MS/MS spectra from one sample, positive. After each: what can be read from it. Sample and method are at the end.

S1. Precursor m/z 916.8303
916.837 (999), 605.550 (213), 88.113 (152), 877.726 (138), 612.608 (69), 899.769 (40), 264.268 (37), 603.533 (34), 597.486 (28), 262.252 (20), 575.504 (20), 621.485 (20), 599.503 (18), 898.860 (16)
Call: Tentative composition C58H110NO6+. (p = 0.67). Observed at 10.2 min.
Fragment ions: 916.837: C58H110NO6+ (precursor); 612.608: C42H78NO+; 605.550: C39H73O4+; 603.533: C39H71O4+; 575.504: C37H67O4+; 264.268: C18H34N+; 262.252: C18H32N+

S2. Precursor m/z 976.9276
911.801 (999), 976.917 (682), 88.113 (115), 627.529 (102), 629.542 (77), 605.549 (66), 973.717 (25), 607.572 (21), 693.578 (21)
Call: Tentative composition C62H122NO6+. Observed at 11.1 min.

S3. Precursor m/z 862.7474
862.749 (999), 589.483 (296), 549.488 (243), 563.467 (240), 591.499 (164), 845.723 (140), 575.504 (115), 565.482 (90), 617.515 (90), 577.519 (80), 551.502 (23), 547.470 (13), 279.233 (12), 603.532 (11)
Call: Likely formula C53H96O7 ([M+NH4]+, ion C53H100NO7+). Class: Glycerolipids. (p = 0.99). Observed at 9.3 min.
Fragment ions: 862.749: C53H100NO7+ (precursor); 845.723: C53H97O7+ (NH3 lost); 617.515: C39H69O5+; 591.499: C37H67O5+; 589.483: C37H65O5+; 577.519: C37H69O4+; 575.504: C37H67O4+; 565.482: C35H65O5+; 563.467: C35H63O5+; 551.502: C35H67O4+; 549.488: C35H65O4+; 547.470: C35H63O4+; 279.233: C18H31O2+

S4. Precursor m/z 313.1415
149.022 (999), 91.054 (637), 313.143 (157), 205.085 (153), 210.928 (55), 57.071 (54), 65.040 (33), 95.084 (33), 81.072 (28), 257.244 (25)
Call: Tentatively Benzyl butyl phthalate, CCCCOC(=O)c1ccccc1C(=O)OCc1ccccc1 or a related isomer (C19H20O4, [M+H]+). Class: Benzene and substituted derivatives. (p = 0.61). Observed at 9.8 min.
Candidates for C19H20O4 [M+H]+, with the chance of each: Benzyl butyl phthalate, CCCCOC(=O)c1ccccc1C(=O)OCc1ccccc1 (0.61); something else (0.39)
Fragment ions: 313.143: C19H21O4+ (precursor); 205.085: C12H13O3+ (C7H8O lost); 149.022: C8H5O3+ (C11H16O lost); 91.054: C7H7+

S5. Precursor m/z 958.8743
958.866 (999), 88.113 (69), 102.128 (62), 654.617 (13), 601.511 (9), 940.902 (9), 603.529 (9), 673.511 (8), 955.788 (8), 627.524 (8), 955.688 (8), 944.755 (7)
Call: By mass alone: 102.128 C6H16N+, 88.113 C5H14N+. Observed at 10.5 min.

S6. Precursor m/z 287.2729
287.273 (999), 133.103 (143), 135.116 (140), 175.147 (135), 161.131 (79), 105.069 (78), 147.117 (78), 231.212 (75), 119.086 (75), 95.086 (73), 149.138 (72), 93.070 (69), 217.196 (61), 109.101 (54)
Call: The ion is C21H35+. (p = 0.95). Observed at 11.0 min.
Fragment ions: 287.273: C21H35+ (precursor); 231.212: C17H27+ (C4H8 lost); 217.196: C16H25+ (C5H10 lost); 175.147: C13H19+ (C8H16 lost); 147.117: C11H15+ (C10H20 lost); 135.116: C10H15+ (C11H20 lost); 119.086: C9H11+ (C12H24 lost); 109.101: C8H13+ (C13H22 lost); 105.069: C8H9+ (C13H26 lost); 95.086: C7H11+ (C14H24 lost); 93.070: C7H9+ (C14H26 lost)

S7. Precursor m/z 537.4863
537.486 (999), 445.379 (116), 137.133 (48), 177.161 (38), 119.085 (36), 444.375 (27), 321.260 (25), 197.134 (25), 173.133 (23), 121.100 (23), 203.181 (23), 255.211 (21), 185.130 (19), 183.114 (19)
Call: By mass alone: 173.133 C13H17+, 137.133 C10H17+, 119.085 C9H11+. Observed at 9.9 min.

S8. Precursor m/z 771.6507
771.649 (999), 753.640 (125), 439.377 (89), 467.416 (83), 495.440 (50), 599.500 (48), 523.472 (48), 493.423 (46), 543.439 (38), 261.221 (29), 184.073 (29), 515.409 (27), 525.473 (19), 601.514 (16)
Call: Likely formula C49H86O6 ([M+H]+, ion C49H87O6+). Class: Glycerolipids. (p = 0.76). Observed at 9.4 min.
Fragment ions: 771.649: C49H87O6+ (precursor); 753.640: C49H85O5+ (H2O lost); 599.500: C39H67O4+ (C10H20O2 lost); 543.439: C35H59O4+; 523.472: C33H63O4+; 515.409: C33H55O4+; 495.440: C31H59O4+; 493.423: C31H57O4+; 439.377: C27H51O4+; 261.221: C18H29O+; 184.073: C9H12O4+•

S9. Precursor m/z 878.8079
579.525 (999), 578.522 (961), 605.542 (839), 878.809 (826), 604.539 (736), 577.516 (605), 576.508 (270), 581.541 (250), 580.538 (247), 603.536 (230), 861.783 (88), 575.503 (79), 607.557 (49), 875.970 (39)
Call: The ion is C55H106NO6+. Class: Glycerolipids. The selected precursor is its M+2 isotope peak. (p = 0.93). Observed at 10.6 min.

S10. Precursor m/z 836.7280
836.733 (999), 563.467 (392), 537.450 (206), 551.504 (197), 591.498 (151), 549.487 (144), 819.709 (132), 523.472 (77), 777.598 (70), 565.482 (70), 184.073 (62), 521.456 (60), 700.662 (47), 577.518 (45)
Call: Likely formula C51H94O7 ([M+NH4]+, ion C51H98NO7+). Class: Glycerolipids. (p = 0.96). Observed at 9.3 min.
Fragment ions: 836.733: C51H98NO7+ (precursor); 819.709: C51H95O7+ (NH3 lost); 700.662: C46H86NO3+ (C5H12O4 lost); 591.498: C37H67O5+; 577.518: C37H69O4+; 565.482: C35H65O5+; 563.467: C35H63O5+; 551.504: C35H67O4+; 549.487: C35H65O4+; 537.450: C33H61O5+; 523.472: C33H63O4+; 521.456: C33H61O4+; 184.073: C9H12O4+•

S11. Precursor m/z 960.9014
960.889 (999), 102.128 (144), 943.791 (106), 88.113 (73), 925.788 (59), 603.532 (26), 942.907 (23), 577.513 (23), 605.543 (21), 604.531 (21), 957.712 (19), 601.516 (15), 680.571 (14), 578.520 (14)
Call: Tentative composition C61H118NO6+. This scan alone may not settle the call. Observed at 10.6 min.

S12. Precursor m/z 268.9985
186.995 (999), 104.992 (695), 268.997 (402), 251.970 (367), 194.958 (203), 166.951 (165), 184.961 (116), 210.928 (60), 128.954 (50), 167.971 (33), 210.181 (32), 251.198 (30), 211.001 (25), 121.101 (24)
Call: Formula candidates: C8H5N4O5S+, score 0.11. Observed at 12.5 min.

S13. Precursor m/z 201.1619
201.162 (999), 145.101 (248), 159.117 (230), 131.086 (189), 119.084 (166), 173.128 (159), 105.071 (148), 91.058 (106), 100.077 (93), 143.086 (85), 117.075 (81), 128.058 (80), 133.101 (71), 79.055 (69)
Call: The ion is C15H21+. This scan alone may not settle the call. (p = 0.94). Observed at 10.9 min.
Fragment ions: 201.162: C15H21+ (precursor); 159.117: C12H15+ (C3H6 lost); 145.101: C11H13+ (C4H8 lost); 143.086: C11H11+ (C4H10 lost); 133.101: C10H13+ (C5H8 lost); 131.086: C10H11+ (C5H10 lost); 119.084: C9H11+ (C6H10 lost); 105.071: C8H9+ (C7H12 lost); 79.055: C6H7+ (C9H14 lost)

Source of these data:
Organism or sample type: Homo sapiens
Preparation in this study: Serum lipid extraction.
This injection: clinical group: secondary progressive multiple sclerosis; method: LC-QTOF positive mode; material: serum
Dataset: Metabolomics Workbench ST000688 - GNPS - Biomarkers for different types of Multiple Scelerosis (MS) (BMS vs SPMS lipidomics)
Tags: Metabolomics Workbench, ST000688, MS analysis
